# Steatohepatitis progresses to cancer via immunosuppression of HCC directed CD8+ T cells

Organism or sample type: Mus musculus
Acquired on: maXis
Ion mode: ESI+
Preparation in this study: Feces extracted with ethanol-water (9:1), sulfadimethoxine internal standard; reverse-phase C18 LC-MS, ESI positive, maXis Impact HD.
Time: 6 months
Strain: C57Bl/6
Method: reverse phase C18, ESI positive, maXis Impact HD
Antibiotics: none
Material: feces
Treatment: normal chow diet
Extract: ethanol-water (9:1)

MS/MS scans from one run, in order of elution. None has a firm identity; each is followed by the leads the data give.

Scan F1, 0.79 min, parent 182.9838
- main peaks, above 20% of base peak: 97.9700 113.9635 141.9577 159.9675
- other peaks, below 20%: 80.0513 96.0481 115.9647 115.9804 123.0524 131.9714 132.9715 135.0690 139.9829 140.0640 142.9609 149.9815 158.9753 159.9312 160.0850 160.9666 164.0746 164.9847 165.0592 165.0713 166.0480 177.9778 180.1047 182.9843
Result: Reads as inorganic or metal-containing ion.

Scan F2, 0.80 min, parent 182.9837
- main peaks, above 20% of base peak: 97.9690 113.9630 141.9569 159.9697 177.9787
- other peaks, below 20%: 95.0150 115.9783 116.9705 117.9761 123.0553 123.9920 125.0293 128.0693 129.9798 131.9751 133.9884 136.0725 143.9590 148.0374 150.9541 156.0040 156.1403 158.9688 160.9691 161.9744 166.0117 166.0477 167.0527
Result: Reads as inorganic or metal-containing ion.

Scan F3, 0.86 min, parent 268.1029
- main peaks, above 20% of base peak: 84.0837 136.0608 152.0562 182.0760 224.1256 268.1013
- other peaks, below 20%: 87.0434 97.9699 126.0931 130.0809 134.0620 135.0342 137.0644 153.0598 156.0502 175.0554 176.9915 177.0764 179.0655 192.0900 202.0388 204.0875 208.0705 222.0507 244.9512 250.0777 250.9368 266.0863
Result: Ion formula probably C10H14N5O4+.

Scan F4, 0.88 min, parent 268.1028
- main peaks, above 20% of base peak: 84.0823 120.0804 [C8H10N+ loss of C2H4N4O4] 127.0926 136.0599 137.0447 [C5H5N4O+ loss of C5H9NO3] 152.0566 [C5H6N5O+ loss of C5H8O3] 153.0376 180.1020 268.1028 [C10H14N5O4+ (precursor)]
- other peaks, below 20%: 90.0562 96.0427 114.0628 126.0893 130.0845 134.0578 149.0580 151.0140 153.0607 156.0633 172.0864 179.1098 185.0389 194.1192 211.0428 215.1117 223.0689 239.0450 262.9701
Result: Ion formula probably C10H14N5O4+.
Candidates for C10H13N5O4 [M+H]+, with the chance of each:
  Adenosine, Nc1ncnc2c1ncn2C1OC(CO)C(O)C1O, p=22%
  not listed, p=78%

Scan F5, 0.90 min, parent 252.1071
- main peaks, above 20% of base peak: 136.0622 [C5H6N5+ loss of C5H8O3] 252.1069 [C10H14N5O3+ (precursor)]
- other peaks, below 20%: 83.0906 117.0546 [C5H9O3+ loss of C5H5N5] 129.1021 132.0275 134.0999 135.0164 137.0557 138.0959 141.0543 148.0397 [C8H6NO2+ loss of C2H8N4O] 158.0204 164.0701 169.0638 180.1014 184.0307 203.0318 207.0818 208.0641 209.0371 227.9371 228.9899 235.9359 237.0928 237.1273 239.1218 242.0408
Result: Ion C10H14N5O3+, likely [M+H]+ of C10H13N5O3; structure open. A better scan would help confirm this.
Candidates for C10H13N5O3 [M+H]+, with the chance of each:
  cordycepin, Nc1ncnc2c1ncn2C1OC(CO)CC1O, p=9%
  5'-deoxyadenosine, CC1OC(n2cnc3c(N)ncnc32)C(O)C1O, p=4%
  Oxetanocin A, Nc1ncnc2c1ncn2C1OC(CO)C1CO, p=3%
  not listed, p=84%

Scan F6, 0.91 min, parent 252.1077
- main peaks, above 20% of base peak: 136.0612 [C5H6N5+ loss of C5H8O3] 137.0438 [C5H5N4O+ loss of C5H9NO2] 252.1087 [C10H14N5O3+ (precursor)]
- other peaks, below 20%: 110.0680 112.0402 113.9603 117.0524 120.9268 121.0489 127.0571 129.9938 135.0180 137.0632 139.0625 165.0598 168.9646 182.9896 186.0786 199.0345 206.1202 214.0139 216.0490 233.0958 234.0885 236.0546 239.0658 241.0347 243.1604
Result: Ion C10H14N5O3+, likely [M+H]+ of C10H13N5O3; structure open. A better scan would help confirm this.
Candidates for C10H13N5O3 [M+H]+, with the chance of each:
  cordycepin, Nc1ncnc2c1ncn2C1OC(CO)CC1O, p=17%
  Oxetanocin A, Nc1ncnc2c1ncn2C1OC(CO)C1CO, p=4%
  not listed, p=79%

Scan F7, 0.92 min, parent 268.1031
- main peaks, above 20% of base peak: 136.0618 [C5H6N5+ loss of C5H8O4] 152.0555 [C5H6N5O+ loss of C5H8O3] 268.1018 [C10H14N5O4+ (precursor)]
- other peaks, below 20%: 113.0697 [C5H9N2O+ loss of C5H5N3O3] 117.0529 120.0820 126.0640 126.0911 [C7H12NO+ loss of C3H2N4O3] 129.9705 130.0855 [C6H12NO2+ loss of C4H2N4O2] 131.0504 132.0077 136.0375 137.0402 137.0623 153.0599 165.0555 172.0975 [C8H14NO3+ loss of C2N4O] 174.0557 188.0610 203.9397 207.1041 214.0684 221.1282 235.0245 239.1636 240.0480 261.1428
Result: Ion C10H14N5O4+, likely [M+H]+ of C10H13N5O4; structure open.
Candidates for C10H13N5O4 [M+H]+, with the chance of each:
  Adenosine, Nc1ncnc2c1ncn2C1OC(CO)C(O)C1O, p=10%
  2-(hydroxymethyl)-5-(2-imino-1H-purin-9-yl)oxolane-3,4-diol, N=c1nc2c(c[nH]1)ncn2C1OC(CO)C(O)C1O, p=4%
  Nc1nncc2c1ncn2C1OC(CO)C(O)C1O, p=3%
  not listed, p=83%

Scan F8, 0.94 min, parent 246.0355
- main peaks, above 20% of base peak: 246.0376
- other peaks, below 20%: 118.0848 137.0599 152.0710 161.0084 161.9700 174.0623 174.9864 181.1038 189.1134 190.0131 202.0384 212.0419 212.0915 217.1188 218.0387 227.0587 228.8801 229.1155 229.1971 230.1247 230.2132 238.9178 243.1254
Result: The ion is C10H9NNaO5+. This ion alone may not settle the call.

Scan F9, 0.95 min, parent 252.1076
- main peaks, above 20% of base peak: 136.0601 [C5H6N5+ loss of C5H8O3] 252.1066 [C10H14N5O3+ (precursor)]
- other peaks, below 20%: 83.0813 99.0460 118.0581 119.0340 [C5H3N4+ loss of C5H11NO3] 133.0850 135.0148 136.1085 137.0484 138.0589 154.9079 161.0497 162.0546 163.9901 186.0898 191.0567 204.0904 206.0854 206.1232 209.0905 210.0838 222.0395 224.1273 227.9332 236.0465 241.9716
Result: Ion C10H14N5O3+, likely [M+H]+ of C10H13N5O3; structure open. A better scan would help confirm this.
Candidates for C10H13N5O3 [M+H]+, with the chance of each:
  cordycepin, Nc1ncnc2c1ncn2C1OC(CO)CC1O, p=17%
  Oxetanocin A, Nc1ncnc2c1ncn2C1OC(CO)C1CO, p=4%
  not listed, p=79%

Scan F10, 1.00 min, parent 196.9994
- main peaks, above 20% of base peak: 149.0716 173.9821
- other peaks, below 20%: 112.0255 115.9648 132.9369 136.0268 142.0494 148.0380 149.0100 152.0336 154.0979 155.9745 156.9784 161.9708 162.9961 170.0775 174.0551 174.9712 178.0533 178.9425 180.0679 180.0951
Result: Reads as inorganic or metal-containing ion. A better scan would help confirm this.

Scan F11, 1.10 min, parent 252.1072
- main peaks, above 20% of base peak: 136.0616 [C5H6N5+ loss of C5H8O3] 252.1064 [C10H14N5O3+ (precursor)]
- other peaks, below 20%: 112.0283 117.0554 [C5H9O3+ loss of C5H5N5] 136.0372 137.0508 232.9321
Result: Tentatively Deoxyadenosine, Nc1ncnc2c1ncn2C1CC(O)C(CO)O1 (C10H13N5O3, [M+H]+).
Candidates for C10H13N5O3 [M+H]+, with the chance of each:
  Deoxyadenosine, Nc1ncnc2c1ncn2C1CC(O)C(CO)O1, p=56%
  5'-deoxyadenosine, CC1OC(n2cnc3c(N)ncnc32)C(O)C1O, p=4%
  cordycepin, Nc1ncnc2c1ncn2C1OC(CO)CC1O, p=4%
  not listed, p=36%

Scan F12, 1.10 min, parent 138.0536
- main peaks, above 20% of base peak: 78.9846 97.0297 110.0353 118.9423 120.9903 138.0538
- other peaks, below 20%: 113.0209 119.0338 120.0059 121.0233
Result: Ion formula probably C7H8NO2+. A better scan would help confirm this.

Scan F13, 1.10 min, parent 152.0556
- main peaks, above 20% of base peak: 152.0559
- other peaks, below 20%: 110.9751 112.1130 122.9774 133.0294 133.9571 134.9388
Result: Ion formula probably C5H6N5O+. A better scan would help confirm this.

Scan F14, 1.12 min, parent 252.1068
- main peaks, above 20% of base peak: 136.0611 [C5H6N5+ loss of C5H8O3] 252.1080 [C10H14N5O3+ (precursor)]
- other peaks, below 20%: 136.1038 137.0445 [C5H5N4O+ loss of C5H9NO2] 137.0649 150.0530 165.0406 177.0737 193.1144 200.1390 209.9362 228.0181
Result: Ion C10H14N5O3+, likely [M+H]+ of C10H13N5O3; structure open. Likely class: Imidazopyrimidines. A better scan would help confirm this.
Candidates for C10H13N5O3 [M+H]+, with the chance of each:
  cordycepin, Nc1ncnc2c1ncn2C1OC(CO)CC1O, p=22%
  5'-deoxyadenosine, CC1OC(n2cnc3c(N)ncnc32)C(O)C1O, p=4%
  Oxetanocin A, Nc1ncnc2c1ncn2C1OC(CO)C1CO, p=3%
  not listed, p=71%

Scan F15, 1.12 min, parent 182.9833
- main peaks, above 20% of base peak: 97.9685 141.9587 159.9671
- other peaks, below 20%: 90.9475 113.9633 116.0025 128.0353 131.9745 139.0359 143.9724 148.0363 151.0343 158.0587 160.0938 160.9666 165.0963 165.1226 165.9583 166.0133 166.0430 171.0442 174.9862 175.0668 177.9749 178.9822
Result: Reads as inorganic or metal-containing ion.
